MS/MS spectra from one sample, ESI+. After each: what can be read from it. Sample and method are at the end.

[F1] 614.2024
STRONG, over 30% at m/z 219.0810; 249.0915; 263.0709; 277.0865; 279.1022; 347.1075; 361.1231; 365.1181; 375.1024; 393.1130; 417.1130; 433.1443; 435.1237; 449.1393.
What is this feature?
Ranked ion formulas (unconfirmed): C34H32NO10+ (score 0.52, explains 96%). Under C34H32NO10+: fragments: 449.1393 C29H21O5+, 435.1237 C28H19O5+, 433.1443 C29H21O4+, 417.1130 C28H17O4+, 393.1130 C26H17O4+, 375.1024 C26H15O3+, 365.1181 C25H17O3+, 361.1231 C26H17O2+, 347.1075 C25H15O2+, 279.1022 C18H15O3+, 277.0865 C18H13O3+, 263.0709 C17H11O3+, 249.0915 C17H13O2+, 219.0810 C16H11O+. tR 455 s.

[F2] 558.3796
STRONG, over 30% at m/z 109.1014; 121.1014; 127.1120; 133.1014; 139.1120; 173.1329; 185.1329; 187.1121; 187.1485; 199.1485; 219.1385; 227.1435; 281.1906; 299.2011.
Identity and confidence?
Likely formula C33H48O6 ([M+NH4]+, ion C33H52NO6+). Estimated probability 0.78. tR 456 s.
Structure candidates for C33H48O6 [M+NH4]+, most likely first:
  0.24 Leptomycin, CCC(C=CC1OC(=O)C=CC1C)=CC(C)CC=CC(C)=CC(C)C(=O)C(C)C(O)C(C)CC(C)=CC(=O)O
  0.76 other
Fragment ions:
  m/z 109.1014 C8H13+
  m/z 121.1014 C9H13+
  m/z 127.1120 C8H15O+
  m/z 133.1014 C10H13+
  m/z 139.1120 C9H15O+
  m/z 173.1329 C13H17+
  m/z 185.1329 C14H17+
  m/z 187.1121 C13H15O+
  m/z 187.1485 C14H19+
  m/z 199.1485 C15H19+
  m/z 219.1385 C14H19O2+
  m/z 227.1435 C16H19O+
  m/z 281.1906 C20H25O+
  m/z 299.2011 C20H27O2+

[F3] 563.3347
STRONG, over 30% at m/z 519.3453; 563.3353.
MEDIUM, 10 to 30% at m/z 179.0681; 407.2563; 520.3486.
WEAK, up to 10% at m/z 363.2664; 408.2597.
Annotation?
[M+Na]+ of C33H48O6; best candidate, uncertain: Leptomycin, CCC(C=CC1OC(=O)C=CC1C)=CC(C)CC=CC(C)=CC(C)C(=O)C(C)C(O)C(C)CC(C)=CC(=O)O. Estimated probability 0.57. tR 457 s.
Structure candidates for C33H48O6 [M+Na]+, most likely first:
  0.57 Leptomycin, CCC(C=CC1OC(=O)C=CC1C)=CC(C)CC=CC(C)=CC(C)C(=O)C(C)C(O)C(C)CC(C)=CC(=O)O
  0.43 other
Fragment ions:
  m/z 179.0681 C8H12NaO3+
  m/z 519.3453 C32H48NaO4+ (CO2 lost)
  m/z 563.3353 C33H48NaO6+ precursor

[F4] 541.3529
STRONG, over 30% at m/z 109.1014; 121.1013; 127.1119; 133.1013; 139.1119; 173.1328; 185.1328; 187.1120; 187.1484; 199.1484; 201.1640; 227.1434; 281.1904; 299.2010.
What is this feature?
Likely formula C33H48O6 ([M+H]+, ion C33H49O6+). Estimated probability 0.83. tR 458 s.
Structure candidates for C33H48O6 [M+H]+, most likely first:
  0.24 Leptomycin, CCC(C=CC1OC(=O)C=CC1C)=CC(C)CC=CC(C)=CC(C)C(=O)C(C)C(O)C(C)CC(C)=CC(=O)O
  0.76 other
Fragment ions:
  m/z 109.1014 C8H13+
  m/z 121.1013 C9H13+
  m/z 127.1119 C8H15O+
  m/z 133.1013 C10H13+
  m/z 139.1119 C9H15O+
  m/z 173.1328 C13H17+
  m/z 185.1328 C14H17+
  m/z 187.1120 C13H15O+
  m/z 187.1484 C14H19+
  m/z 199.1484 C15H19+
  m/z 201.1640 C15H21+
  m/z 227.1434 C16H19O+
  m/z 281.1904 C20H25O+
  m/z 299.2010 C20H27O2+

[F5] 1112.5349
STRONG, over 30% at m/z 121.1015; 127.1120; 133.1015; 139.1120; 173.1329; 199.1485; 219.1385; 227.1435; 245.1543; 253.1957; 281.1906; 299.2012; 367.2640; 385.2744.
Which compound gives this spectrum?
Low-mass fragments fit 173.1329 C13H17+, 139.1120 C9H15O+, 133.1015 C10H13+, 127.1120 C8H15O+, 121.1015 C9H13+. tR 458 s.

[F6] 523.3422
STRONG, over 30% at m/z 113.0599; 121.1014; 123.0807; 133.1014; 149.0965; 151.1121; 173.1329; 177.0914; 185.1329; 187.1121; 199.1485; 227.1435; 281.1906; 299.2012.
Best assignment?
[M+H-H2O]+ of C33H48O6; a weak lead is Leptomycin, CCC(C=CC1OC(=O)C=CC1C)=CC(C)CC=CC(C)=CC(C)C(=O)C(C)C(O)C(C)CC(C)=CC(=O)O or something close to it. Estimated probability 0.52. tR 459 s.
Structure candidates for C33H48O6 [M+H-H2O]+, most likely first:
  0.19 Leptomycin, CCC(C=CC1OC(=O)C=CC1C)=CC(C)CC=CC(C)=CC(C)C(=O)C(C)C(O)C(C)CC(C)=CC(=O)O
  0.81 other
Fragment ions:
  m/z 113.0599 C6H9O2+
  m/z 121.1014 C9H13+
  m/z 133.1014 C10H13+
  m/z 149.0965 C10H13O+
  m/z 151.1121 C10H15O+
  m/z 173.1329 C13H17+
  m/z 177.0914 C11H13O2+
  m/z 185.1329 C14H17+
  m/z 187.1121 C13H15O+
  m/z 199.1485 C15H19+
  m/z 227.1435 C16H19O+
  m/z 281.1906 C20H25O+
  m/z 299.2012 C20H27O2+

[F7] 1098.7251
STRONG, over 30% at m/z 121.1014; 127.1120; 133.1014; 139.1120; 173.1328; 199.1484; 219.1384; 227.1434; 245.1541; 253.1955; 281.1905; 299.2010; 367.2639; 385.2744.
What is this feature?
Likely formula C33H48O6 ([2M+NH4]+, ion C66H100NO12+). Another ion of the same compound would help confirm this. Estimated probability 0.77. tR 459 s.
Fragment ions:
  m/z 121.1014 C9H13+
  m/z 127.1120 C8H15O+
  m/z 133.1014 C10H13+
  m/z 139.1120 C9H15O+
  m/z 173.1328 C13H17+
  m/z 199.1484 C15H19+
  m/z 219.1384 C14H19O2+
  m/z 227.1434 C16H19O+
  m/z 245.1541 C16H21O2+
  m/z 253.1955 C19H25+
  m/z 281.1905 C20H25O+
  m/z 299.2010 C20H27O2+
  m/z 367.2639 C25H35O2+
  m/z 385.2744 C25H37O3+

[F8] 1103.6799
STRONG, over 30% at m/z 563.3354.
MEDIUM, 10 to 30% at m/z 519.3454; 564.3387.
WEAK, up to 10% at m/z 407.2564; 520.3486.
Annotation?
Ion formula C66H96NaO12+; adduct and structure open. Some main peaks are unassigned, so the spectrum may be mixed. tR 459 s.

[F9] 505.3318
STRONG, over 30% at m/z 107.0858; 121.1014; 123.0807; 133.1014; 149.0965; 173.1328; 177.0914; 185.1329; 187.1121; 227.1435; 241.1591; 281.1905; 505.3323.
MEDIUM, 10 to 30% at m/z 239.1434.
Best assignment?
Likely formula C33H48O6 ([M+H-2H2O]+, ion C33H45O4+). Estimated probability 0.78. tR 459 s.
Structure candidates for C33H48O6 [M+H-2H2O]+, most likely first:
  0.30 Leptomycin, CCC(C=CC1OC(=O)C=CC1C)=CC(C)CC=CC(C)=CC(C)C(=O)C(C)C(O)C(C)CC(C)=CC(=O)O
  0.70 other
Fragment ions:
  m/z 107.0858 C8H11+
  m/z 121.1014 C9H13+
  m/z 133.1014 C10H13+
  m/z 149.0965 C10H13O+
  m/z 173.1328 C13H17+
  m/z 177.0914 C11H13O2+
  m/z 185.1329 C14H17+
  m/z 187.1121 C13H15O+
  m/z 227.1435 C16H19O+
  m/z 239.1434 C17H19O+
  m/z 241.1591 C17H21O+
  m/z 281.1905 C20H25O+
  m/z 505.3323 C33H45O4+ precursor

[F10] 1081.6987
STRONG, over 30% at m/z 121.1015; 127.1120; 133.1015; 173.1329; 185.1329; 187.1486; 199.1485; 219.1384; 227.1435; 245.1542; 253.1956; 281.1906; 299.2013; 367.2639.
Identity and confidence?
Likely formula C33H48O6 ([2M+H]+, ion C66H97O12+). Another ion of the same compound would help confirm this. Estimated probability 0.75. tR 460 s.
Fragment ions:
  m/z 121.1015 C9H13+
  m/z 127.1120 C8H15O+
  m/z 133.1015 C10H13+
  m/z 173.1329 C13H17+
  m/z 185.1329 C14H17+
  m/z 187.1486 C14H19+
  m/z 199.1485 C15H19+
  m/z 219.1384 C14H19O2+
  m/z 227.1435 C16H19O+
  m/z 245.1542 C16H21O2+
  m/z 253.1956 C19H25+
  m/z 281.1906 C20H25O+
  m/z 299.2013 C20H27O2+
  m/z 367.2639 C25H35O2+

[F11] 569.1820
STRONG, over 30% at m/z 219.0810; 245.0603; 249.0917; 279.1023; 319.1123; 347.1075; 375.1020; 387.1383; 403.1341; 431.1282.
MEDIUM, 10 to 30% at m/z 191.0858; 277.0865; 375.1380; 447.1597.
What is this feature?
Ranked ion formulas (unconfirmed): C33H29O9+ (score 0.41, explains 92%). tR 463 s.

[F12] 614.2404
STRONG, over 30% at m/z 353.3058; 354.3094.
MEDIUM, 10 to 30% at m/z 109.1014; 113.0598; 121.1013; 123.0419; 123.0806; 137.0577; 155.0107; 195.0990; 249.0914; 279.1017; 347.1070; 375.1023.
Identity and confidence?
Low-mass fragments fit 121.1013 C9H13+, 113.0598 C6H9O2+, 109.1014 C8H13+. tR 463 s.

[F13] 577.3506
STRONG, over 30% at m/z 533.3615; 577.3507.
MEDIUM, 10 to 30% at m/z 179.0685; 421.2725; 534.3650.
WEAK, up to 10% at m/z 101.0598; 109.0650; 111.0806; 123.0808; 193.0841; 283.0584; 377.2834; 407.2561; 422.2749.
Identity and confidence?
Ion formula probably C34H50NaO6+. Estimated probability 0.57. tR 466 s.
Fragment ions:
  m/z 101.0598 C5H9O2+
  m/z 179.0685 C8H12NaO3+
  m/z 283.0584 C14H12NaO5+
  m/z 533.3615 C33H50NaO4+ (CO2 lost)
  m/z 577.3507 C34H50NaO6+ precursor

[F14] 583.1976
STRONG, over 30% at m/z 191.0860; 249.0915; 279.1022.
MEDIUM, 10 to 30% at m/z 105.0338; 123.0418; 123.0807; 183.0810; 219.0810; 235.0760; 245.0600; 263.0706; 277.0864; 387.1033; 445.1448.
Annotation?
Ranked ion formulas (unconfirmed): C22H35N2O16+ (score 0.59, explains 96%). Under C22H35N2O16+: main product ions: 445.1448 C18H25N2O11+, 387.1033 C15H19N2O10+, 279.1022 C18H15O3+, 263.0706 C17H11O3+, 249.0915 C17H13O2+, 245.0600 C17H9O2+, 235.0760 C16H11O2+, 219.0810 C16H11O+, 191.0860 C15H11+, 183.0810 C13H11O+, 105.0338 C7H5O+. tR 468 s.

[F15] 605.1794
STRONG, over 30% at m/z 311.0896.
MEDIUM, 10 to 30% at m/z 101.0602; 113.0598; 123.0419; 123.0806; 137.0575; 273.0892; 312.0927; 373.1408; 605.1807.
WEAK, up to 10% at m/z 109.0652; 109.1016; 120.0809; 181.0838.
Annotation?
Low-mass fragments fit 120.0809 C8H10N+, 113.0598 C6H9O2+, 109.1016 C8H13+, 109.0652 C7H9O+, 101.0602 C5H9O2+. tR 468 s.

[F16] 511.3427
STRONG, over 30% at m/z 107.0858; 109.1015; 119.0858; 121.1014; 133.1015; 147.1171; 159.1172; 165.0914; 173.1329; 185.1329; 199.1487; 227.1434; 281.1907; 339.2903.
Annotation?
Ion formula probably C32H47O5+. Estimated probability 0.84. tR 477 s.
Fragment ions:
  m/z 107.0858 C8H11+
  m/z 109.1015 C8H13+
  m/z 119.0858 C9H11+
  m/z 121.1014 C9H13+
  m/z 133.1015 C10H13+
  m/z 147.1171 C11H15+
  m/z 159.1172 C12H15+
  m/z 165.0914 C10H13O2+
  m/z 173.1329 C13H17+
  m/z 185.1329 C14H17+
  m/z 199.1487 C15H19+
  m/z 227.1434 C16H19O+
  m/z 281.1907 C20H25O+
  m/z 339.2903 C21H39O3+

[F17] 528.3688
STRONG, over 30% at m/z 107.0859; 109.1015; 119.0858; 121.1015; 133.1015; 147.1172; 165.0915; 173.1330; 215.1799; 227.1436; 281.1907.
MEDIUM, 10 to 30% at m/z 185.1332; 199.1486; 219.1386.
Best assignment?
Ion formula probably C32H50NO5+. Estimated probability 0.64. tR 478 s.
Fragment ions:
  m/z 107.0859 C8H11+
  m/z 109.1015 C8H13+
  m/z 119.0858 C9H11+
  m/z 121.1015 C9H13+
  m/z 133.1015 C10H13+
  m/z 147.1172 C11H15+
  m/z 165.0915 C10H13O2+
  m/z 173.1330 C13H17+
  m/z 185.1332 C14H17+
  m/z 199.1486 C15H19+
  m/z 215.1799 C16H23+
  m/z 219.1386 C14H19O2+
  m/z 227.1436 C16H19O+
  m/z 281.1907 C20H25O+

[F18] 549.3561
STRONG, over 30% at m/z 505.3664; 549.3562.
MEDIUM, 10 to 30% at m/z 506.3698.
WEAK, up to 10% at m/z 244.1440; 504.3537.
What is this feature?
Ion formula probably C33H50NaO5+. Estimated probability 0.51. tR 481 s.
Structure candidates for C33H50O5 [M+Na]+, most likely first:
  0.26 CCC(=O)OC1CC(C)(C)CC2C3=CCC4C5(C)CCC(=O)C(C)(C)C5CCC4(C)C3(C)CCC12C(=O)O
  0.74 other
Fragment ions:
  m/z 505.3664 C32H50NaO3+ (CO2 lost)
  m/z 549.3562 C33H50NaO5+ precursor

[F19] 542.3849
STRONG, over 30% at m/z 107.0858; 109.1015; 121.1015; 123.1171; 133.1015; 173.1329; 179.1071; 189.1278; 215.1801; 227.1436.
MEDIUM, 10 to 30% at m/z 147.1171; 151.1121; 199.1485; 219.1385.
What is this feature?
Ion formula probably C33H52NO5+. Another ion of the same compound would help confirm this. Estimated probability 0.71. tR 482 s.
Fragment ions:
  m/z 107.0858 C8H11+
  m/z 109.1015 C8H13+
  m/z 121.1015 C9H13+
  m/z 123.1171 C9H15+
  m/z 133.1015 C10H13+
  m/z 147.1171 C11H15+
  m/z 151.1121 C10H15O+
  m/z 173.1329 C13H17+
  m/z 179.1071 C11H15O2+
  m/z 189.1278 C13H17O+
  m/z 199.1485 C15H19+
  m/z 215.1801 C16H23+
  m/z 219.1385 C14H19O2+
  m/z 227.1436 C16H19O+

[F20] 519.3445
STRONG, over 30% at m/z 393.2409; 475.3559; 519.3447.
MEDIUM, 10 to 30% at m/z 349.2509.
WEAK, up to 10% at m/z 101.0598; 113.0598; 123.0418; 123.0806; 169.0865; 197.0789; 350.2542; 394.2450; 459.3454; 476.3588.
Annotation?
Mass differences fit CO2 to 475.3559. Low-mass fragments fit 113.0598 C6H9O2+. tR 493 s.

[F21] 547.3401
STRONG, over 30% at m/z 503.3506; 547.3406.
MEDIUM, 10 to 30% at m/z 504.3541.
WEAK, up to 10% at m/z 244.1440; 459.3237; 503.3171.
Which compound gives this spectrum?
Ion formula probably C33H48NaO5+. Estimated probability 0.51. tR 494 s.
Fragment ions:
  m/z 503.3506 C32H48NaO3+ (CO2 lost)
  m/z 547.3406 C33H48NaO5+ precursor

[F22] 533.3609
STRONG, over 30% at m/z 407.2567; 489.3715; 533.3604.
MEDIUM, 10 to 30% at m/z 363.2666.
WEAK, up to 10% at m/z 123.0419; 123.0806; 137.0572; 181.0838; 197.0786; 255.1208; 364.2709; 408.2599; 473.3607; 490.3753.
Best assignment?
Mass differences fit CO2 to 489.3715. tR 501 s.

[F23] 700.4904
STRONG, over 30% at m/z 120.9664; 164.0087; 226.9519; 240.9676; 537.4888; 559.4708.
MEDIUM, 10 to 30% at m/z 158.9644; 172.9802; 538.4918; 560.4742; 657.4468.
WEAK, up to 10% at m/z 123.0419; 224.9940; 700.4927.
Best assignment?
Likely formula C36H72NO8P ([M+Na]+, ion C36H72NNaO8P+). tR 645 s.

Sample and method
Source: Streptomyces sp.
Acquired on: Q Exactive
Time: 14 days
Extract: methanol
Method: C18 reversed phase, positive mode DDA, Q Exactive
Medium: ISP-2 agar
Material: culture extract
Title: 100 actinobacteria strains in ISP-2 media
